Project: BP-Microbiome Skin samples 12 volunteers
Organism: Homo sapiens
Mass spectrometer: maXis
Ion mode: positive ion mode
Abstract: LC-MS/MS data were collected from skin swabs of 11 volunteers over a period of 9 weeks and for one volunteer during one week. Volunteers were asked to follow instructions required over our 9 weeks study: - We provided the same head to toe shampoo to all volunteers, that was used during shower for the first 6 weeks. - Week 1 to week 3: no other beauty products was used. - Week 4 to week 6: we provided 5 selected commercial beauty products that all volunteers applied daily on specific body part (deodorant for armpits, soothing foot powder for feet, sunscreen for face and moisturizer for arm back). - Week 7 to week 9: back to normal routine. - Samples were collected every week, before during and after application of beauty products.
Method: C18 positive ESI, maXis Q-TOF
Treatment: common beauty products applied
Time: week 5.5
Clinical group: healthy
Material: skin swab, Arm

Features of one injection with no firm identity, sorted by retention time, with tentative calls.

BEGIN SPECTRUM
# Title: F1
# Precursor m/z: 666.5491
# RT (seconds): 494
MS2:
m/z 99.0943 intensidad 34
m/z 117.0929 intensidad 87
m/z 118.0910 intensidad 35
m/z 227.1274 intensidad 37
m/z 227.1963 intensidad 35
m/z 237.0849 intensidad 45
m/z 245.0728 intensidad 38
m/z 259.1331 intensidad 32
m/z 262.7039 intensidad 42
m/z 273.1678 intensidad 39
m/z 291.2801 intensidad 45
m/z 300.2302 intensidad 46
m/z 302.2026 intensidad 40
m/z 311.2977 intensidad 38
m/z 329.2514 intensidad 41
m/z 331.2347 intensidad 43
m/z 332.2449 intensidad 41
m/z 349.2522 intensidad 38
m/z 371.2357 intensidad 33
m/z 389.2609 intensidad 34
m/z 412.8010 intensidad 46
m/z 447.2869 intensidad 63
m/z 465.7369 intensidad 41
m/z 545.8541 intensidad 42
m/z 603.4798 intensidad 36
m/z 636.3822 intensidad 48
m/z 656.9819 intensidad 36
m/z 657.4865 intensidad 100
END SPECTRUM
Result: Tentative composition C36H76NO9+. This scan alone may not settle the call. Some main peaks are unassigned, so the spectrum may be mixed.

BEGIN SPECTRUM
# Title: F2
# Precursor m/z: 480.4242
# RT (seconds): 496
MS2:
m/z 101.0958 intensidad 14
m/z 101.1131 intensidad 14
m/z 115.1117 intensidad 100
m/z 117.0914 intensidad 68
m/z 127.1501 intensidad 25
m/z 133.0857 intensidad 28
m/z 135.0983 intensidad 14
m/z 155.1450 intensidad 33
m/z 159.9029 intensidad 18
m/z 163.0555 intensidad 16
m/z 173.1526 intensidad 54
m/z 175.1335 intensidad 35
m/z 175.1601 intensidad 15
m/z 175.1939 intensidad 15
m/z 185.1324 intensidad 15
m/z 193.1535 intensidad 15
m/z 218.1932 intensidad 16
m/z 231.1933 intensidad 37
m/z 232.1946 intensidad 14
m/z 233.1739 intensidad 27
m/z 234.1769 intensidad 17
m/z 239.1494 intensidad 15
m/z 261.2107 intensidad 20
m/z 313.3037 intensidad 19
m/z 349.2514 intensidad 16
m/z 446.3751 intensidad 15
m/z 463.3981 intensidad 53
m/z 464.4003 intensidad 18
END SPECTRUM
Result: Ion formula C26H58NO6+; adduct and structure open. This scan alone may not settle the call.

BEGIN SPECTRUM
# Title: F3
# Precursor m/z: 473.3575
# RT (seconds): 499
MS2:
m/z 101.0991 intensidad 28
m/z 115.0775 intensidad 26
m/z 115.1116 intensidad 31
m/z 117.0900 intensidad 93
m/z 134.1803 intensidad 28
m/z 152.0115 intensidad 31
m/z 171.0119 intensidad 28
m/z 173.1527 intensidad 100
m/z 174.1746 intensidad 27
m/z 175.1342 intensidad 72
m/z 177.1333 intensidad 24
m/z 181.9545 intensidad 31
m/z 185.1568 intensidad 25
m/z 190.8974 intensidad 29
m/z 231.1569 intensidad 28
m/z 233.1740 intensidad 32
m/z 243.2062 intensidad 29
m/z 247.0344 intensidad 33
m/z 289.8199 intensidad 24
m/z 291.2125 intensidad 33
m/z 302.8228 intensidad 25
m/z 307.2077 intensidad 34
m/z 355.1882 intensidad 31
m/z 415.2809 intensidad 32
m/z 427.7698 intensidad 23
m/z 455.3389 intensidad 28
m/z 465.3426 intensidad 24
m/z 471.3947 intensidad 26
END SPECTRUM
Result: Candidate ion formulas, none certain: C25H49N2O6+ 0.09.

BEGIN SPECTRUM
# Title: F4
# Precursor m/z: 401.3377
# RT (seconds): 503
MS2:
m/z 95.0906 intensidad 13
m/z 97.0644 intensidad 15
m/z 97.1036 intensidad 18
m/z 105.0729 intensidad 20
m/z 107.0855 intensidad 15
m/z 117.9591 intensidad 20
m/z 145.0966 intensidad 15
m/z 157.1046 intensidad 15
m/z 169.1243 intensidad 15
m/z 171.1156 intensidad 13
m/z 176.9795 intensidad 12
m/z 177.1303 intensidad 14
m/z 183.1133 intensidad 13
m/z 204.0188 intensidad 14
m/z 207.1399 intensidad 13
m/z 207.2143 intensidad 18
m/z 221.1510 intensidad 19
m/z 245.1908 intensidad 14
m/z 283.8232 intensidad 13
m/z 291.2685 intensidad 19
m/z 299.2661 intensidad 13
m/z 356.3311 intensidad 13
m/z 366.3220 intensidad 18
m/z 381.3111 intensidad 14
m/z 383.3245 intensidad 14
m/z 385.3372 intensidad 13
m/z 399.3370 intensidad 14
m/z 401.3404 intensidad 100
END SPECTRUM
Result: Tentative composition C27H45O2+. This scan alone may not settle the call. Some main peaks are unassigned, so the spectrum may be mixed.

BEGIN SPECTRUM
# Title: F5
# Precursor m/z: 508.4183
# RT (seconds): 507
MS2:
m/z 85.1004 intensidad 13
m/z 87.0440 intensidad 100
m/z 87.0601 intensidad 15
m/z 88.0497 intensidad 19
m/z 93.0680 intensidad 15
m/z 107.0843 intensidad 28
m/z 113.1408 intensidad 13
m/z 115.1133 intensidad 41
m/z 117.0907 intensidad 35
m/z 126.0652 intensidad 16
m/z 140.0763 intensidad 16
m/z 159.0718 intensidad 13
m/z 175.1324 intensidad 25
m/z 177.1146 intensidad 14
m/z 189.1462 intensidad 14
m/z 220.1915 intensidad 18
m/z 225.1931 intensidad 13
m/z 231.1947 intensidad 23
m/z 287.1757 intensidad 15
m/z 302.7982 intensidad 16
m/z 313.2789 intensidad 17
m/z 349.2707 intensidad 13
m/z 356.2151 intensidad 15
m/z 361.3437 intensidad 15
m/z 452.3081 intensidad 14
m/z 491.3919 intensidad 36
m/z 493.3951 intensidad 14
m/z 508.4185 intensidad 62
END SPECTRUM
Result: Precursor loses NH3 to 491.3919. Small ions: 87.0440 C4H7O2+, 85.1004 C6H13+.

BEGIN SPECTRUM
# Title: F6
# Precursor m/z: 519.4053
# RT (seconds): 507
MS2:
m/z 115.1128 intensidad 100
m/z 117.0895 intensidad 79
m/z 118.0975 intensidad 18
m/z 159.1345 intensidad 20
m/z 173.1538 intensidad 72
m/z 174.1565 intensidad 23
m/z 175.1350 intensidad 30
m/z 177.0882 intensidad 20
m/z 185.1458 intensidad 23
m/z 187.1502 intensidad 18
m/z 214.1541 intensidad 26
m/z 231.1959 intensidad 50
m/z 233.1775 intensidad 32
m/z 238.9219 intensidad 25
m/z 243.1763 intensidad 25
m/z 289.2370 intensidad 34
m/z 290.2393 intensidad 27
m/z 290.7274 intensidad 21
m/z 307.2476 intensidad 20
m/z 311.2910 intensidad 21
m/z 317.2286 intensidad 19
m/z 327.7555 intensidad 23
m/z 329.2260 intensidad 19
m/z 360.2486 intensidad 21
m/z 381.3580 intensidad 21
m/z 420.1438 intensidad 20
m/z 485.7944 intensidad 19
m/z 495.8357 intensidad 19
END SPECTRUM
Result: Small ions: 118.0975 C4H12N3O+, 115.1128 C7H15O+.

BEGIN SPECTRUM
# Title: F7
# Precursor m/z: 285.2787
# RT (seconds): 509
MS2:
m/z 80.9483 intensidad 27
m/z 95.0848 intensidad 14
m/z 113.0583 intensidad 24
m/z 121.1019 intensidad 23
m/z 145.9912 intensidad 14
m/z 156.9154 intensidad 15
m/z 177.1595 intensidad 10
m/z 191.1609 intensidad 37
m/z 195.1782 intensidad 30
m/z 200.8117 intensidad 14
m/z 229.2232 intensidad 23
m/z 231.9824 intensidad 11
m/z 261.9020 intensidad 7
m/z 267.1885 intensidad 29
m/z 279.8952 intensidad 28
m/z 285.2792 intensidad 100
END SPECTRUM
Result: Tentative composition C18H37O2+. This scan alone may not settle the call. Some main peaks are unassigned, so the spectrum may be mixed.

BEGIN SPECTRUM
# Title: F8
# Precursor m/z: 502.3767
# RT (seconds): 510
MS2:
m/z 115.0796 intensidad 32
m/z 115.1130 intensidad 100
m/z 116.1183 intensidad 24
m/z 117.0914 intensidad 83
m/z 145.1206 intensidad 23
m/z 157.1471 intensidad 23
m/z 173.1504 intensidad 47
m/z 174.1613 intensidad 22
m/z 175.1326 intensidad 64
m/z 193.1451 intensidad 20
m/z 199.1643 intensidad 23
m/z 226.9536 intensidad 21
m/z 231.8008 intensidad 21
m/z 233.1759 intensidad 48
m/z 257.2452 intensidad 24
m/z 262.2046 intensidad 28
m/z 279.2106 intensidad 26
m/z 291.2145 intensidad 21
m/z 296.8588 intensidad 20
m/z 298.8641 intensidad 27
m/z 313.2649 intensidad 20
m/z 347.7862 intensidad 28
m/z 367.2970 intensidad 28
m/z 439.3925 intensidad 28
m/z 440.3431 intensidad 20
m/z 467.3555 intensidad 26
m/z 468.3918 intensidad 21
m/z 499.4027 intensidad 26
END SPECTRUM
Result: Small ions: 174.1613 C8H20N3O+, 115.1130 C7H15O+.

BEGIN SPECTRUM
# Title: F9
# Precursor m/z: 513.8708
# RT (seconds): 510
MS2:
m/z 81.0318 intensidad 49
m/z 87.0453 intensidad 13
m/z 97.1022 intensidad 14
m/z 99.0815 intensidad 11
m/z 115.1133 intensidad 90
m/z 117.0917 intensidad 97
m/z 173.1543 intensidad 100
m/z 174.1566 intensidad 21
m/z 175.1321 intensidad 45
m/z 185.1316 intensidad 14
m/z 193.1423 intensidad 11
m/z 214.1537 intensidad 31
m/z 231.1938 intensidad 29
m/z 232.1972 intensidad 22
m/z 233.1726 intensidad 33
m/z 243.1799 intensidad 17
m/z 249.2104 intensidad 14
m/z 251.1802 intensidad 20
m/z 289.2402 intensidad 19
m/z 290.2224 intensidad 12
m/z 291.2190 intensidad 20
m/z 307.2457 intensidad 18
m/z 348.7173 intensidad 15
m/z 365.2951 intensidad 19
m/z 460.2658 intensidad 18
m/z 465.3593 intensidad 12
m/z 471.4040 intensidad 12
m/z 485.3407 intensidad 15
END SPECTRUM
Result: Small ions: 99.0815 C6H11O+, 97.1022 C7H13+, 87.0453 C4H7O2+.

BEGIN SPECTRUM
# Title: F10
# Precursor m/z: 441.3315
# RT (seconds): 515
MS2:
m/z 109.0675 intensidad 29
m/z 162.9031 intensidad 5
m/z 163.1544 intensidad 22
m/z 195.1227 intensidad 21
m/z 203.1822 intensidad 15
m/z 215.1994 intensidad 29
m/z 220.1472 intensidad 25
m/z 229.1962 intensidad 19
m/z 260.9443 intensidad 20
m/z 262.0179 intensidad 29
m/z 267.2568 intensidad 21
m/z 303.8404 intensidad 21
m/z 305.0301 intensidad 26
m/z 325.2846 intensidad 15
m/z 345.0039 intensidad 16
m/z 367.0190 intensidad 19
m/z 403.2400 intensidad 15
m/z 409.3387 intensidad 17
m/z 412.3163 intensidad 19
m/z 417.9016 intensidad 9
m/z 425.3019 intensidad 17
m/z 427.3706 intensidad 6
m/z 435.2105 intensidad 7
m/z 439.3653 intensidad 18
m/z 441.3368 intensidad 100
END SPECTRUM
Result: Tentative composition C27H46NaO3+. This ion alone may not settle the call. Some main peaks are unassigned, so the spectrum may be mixed.

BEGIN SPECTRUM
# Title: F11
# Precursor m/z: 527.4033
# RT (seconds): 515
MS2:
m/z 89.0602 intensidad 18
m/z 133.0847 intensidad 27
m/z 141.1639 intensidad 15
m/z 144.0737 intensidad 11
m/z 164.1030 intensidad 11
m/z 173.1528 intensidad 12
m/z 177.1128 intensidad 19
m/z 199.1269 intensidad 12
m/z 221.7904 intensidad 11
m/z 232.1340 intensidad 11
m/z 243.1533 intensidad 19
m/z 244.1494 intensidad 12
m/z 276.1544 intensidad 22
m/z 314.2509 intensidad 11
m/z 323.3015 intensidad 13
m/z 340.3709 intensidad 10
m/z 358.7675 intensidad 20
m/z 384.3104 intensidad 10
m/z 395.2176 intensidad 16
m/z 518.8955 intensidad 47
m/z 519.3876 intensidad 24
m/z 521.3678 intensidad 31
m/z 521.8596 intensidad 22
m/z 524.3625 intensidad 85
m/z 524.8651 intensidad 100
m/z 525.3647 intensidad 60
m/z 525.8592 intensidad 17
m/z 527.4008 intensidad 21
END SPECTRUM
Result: Small ions: 141.1639 C10H21+, 89.0602 C4H9O2+. Possible markers: 89.0602 (polyethylene glycol unit).

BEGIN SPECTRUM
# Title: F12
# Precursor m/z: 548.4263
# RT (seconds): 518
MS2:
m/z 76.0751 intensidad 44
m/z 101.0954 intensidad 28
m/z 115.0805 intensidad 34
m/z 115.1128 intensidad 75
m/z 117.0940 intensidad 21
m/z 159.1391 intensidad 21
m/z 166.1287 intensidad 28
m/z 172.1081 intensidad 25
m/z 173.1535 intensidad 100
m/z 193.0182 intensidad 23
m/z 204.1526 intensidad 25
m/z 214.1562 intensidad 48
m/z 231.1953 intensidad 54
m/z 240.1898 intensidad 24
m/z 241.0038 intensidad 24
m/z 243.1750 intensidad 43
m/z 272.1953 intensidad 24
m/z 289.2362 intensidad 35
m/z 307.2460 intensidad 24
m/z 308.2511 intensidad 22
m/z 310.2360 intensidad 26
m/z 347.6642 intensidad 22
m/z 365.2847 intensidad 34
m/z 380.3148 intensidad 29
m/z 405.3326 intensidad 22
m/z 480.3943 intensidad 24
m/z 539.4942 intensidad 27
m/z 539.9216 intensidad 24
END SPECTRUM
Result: Small ions: 159.1391 C9H19O2+, 115.1128 C7H15O+, 76.0751 C3H10NO+.

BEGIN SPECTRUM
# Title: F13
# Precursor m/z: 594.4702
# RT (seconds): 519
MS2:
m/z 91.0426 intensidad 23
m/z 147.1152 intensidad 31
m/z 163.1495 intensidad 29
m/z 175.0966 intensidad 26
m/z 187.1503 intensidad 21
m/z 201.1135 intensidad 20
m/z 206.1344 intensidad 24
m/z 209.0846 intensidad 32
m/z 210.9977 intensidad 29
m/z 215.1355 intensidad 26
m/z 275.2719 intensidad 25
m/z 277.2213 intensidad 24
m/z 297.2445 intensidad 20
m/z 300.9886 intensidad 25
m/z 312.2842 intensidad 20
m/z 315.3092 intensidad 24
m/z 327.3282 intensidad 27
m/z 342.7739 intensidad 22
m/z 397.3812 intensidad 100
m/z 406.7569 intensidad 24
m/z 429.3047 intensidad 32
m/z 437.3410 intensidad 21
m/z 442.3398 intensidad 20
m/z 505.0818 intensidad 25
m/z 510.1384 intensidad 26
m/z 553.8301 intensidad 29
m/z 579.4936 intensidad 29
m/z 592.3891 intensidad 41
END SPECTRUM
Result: Tentative composition C35H64NO6+. Some main peaks are unassigned, so the spectrum may be mixed.

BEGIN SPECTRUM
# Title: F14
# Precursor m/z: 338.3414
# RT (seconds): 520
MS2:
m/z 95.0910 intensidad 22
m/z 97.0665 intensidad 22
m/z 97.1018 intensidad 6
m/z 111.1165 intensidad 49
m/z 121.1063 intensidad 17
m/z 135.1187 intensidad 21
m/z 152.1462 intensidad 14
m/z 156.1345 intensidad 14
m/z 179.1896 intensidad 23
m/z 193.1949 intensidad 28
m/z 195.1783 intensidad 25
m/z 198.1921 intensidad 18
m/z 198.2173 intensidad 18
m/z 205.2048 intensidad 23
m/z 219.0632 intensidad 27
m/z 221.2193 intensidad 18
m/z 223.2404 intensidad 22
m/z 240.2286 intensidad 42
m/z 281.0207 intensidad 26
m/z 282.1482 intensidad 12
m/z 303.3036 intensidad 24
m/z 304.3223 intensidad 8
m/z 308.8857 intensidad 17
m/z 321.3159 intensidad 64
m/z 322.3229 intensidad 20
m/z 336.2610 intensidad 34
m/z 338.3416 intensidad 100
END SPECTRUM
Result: Tentative composition C22H44NO+. Some main peaks are unassigned, so the spectrum may be mixed.

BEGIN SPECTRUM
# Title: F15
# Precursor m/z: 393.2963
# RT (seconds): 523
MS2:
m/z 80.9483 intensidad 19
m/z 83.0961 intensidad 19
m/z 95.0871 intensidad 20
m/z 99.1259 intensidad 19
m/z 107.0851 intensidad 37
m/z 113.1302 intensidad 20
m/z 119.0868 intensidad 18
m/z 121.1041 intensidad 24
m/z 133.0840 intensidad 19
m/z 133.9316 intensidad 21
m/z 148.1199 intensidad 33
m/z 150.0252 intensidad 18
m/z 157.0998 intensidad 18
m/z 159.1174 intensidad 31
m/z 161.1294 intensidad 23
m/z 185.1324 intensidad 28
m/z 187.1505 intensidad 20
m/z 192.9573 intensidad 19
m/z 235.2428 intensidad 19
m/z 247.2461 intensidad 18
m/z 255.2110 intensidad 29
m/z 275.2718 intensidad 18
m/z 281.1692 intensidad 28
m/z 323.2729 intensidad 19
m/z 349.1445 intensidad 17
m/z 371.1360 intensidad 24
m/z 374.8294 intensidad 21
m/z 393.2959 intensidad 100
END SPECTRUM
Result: Tentative composition C22H42NaO4+. This ion alone may not settle the call. Some main peaks are unassigned, so the spectrum may be mixed.

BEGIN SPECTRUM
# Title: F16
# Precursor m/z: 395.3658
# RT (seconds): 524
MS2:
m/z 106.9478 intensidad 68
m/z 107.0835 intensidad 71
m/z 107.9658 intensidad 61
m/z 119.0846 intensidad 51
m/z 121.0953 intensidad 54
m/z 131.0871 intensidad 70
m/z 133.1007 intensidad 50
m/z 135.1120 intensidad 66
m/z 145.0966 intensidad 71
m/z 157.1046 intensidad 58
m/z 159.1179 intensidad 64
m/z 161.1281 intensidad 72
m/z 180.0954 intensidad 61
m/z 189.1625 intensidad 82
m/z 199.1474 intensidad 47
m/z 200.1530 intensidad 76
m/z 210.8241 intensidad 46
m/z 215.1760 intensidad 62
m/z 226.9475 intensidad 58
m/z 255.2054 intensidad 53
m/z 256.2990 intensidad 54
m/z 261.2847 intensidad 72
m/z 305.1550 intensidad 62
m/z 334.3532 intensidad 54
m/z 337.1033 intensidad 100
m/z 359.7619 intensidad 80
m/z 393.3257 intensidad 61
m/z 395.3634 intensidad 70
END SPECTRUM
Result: Tentative composition C29H47+. This scan alone may not settle the call. Some main peaks are unassigned, so the spectrum may be mixed.

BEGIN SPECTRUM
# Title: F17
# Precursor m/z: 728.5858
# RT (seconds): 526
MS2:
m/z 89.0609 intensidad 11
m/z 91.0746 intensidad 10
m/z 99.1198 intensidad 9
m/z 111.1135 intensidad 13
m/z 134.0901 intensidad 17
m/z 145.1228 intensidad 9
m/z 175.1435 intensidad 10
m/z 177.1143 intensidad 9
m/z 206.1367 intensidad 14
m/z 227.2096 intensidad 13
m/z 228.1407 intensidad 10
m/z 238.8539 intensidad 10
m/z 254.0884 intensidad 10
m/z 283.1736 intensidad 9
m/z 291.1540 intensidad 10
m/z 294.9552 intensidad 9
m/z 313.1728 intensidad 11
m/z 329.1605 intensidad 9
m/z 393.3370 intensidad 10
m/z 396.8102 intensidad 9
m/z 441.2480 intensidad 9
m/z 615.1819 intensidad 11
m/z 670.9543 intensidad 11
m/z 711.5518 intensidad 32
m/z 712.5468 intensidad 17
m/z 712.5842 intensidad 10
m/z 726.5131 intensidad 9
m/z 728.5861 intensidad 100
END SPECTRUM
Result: Tentative composition C38H82NO11+. This scan alone may not settle the call.

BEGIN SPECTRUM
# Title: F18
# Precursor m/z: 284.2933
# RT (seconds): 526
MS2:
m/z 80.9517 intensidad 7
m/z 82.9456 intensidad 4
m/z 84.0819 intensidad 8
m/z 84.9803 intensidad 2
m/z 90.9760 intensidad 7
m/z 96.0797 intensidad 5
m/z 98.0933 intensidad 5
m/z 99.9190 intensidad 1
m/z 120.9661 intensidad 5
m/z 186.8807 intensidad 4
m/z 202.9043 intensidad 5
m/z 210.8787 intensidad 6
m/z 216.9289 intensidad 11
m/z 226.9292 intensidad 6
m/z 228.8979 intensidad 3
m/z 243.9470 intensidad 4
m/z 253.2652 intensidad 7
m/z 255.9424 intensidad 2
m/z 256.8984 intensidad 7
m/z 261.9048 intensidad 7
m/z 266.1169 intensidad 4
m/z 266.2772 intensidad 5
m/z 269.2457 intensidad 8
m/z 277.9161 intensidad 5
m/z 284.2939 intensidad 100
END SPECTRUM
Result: Tentative composition C18H38NO+. This scan alone may not settle the call.

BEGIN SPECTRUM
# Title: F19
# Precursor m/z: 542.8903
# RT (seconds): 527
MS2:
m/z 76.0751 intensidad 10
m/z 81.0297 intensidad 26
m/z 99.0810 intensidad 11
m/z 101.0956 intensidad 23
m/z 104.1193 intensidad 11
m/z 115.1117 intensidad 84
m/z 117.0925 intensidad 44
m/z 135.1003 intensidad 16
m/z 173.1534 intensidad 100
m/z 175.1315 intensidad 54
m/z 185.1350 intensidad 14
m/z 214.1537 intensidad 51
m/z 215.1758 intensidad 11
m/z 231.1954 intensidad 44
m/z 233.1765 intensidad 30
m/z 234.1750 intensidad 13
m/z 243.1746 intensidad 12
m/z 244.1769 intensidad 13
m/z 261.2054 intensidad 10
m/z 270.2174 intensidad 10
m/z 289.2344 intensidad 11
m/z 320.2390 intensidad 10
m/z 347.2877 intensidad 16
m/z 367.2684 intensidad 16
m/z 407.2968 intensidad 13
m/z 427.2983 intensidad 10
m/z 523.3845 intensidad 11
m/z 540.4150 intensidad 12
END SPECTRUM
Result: Small ions: 135.1003 C6H15O3+, 104.1193 C4H14N3+, 76.0751 C3H10NO+.
